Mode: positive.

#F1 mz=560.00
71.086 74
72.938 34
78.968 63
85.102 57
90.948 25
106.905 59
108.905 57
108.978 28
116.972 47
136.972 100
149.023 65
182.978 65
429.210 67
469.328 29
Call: Low-mass fragments fit 85.102 C6H13+, 71.086 C5H11+. No confident formula. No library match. It comes off at 2818 s.

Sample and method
Acquired on: Q Exactive
Sample metadata: material: sewage sludge
Dataset: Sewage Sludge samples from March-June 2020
